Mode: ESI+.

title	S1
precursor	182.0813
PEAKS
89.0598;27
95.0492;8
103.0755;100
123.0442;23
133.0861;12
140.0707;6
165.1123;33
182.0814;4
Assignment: Ion formula C9H12NO3+; adduct and structure open. Elutes at 2.2 min.

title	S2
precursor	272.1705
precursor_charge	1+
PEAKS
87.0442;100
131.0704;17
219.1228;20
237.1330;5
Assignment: Ion C10H26NO7+, likely [M+NH4]+ of C10H22O7; structure open. Elutes at 2.2 min.
Assigned peaks: 237.1330 C10H21O6+ (loss of H2O + NH3) | 219.1228 C10H19O5+ (loss of 2 H2O + NH3) | 131.0704 C6H11O3+ | 87.0442 C4H7O2+

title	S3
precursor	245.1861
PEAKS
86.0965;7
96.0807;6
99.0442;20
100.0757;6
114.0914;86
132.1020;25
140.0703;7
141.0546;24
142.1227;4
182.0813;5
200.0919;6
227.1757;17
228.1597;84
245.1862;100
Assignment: Likely N-(6-aminohexanoyl)-6-aminohexanoic acid, NCCCCCC(=O)NCCCCCC(=O)O (C12H24N2O3, [M+H]+). Likely class: Fatty Acyls. Elutes at 2.3 min.
Assigned peaks: 245.1862 C12H25N2O3+ (precursor) | 228.1597 C12H22NO3+ (loss of NH3) | 227.1757 C12H23N2O2+ (loss of H2O) | 142.1227 C8H16NO+ | 132.1020 C6H14NO2+ from *NCCCCCC(=O)O | 114.0914 C6H12NO+ from *C(=O)CCCCCN | 100.0757 C5H10NO+ | 99.0442 C5H7O2+ | 96.0807 C6H10N+ | 86.0965 C5H12N+ from *CCCCCN
Chance of each structure for C12H24N2O3 [M+H]+: N-(6-aminohexanoyl)-6-aminohexanoic acid, NCCCCCC(=O)NCCCCCC(=O)O (0.71) | something else (0.29)

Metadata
Source given for the study: environmental samples
Acquired on: Q Exactive
Study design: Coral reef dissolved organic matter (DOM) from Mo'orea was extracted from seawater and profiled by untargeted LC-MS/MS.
Material: seawater DOM (PPL extract)
Method: Q Exactive LC-MS/MS, PPL extract
Setting: coral reef, Mo'orea
Title: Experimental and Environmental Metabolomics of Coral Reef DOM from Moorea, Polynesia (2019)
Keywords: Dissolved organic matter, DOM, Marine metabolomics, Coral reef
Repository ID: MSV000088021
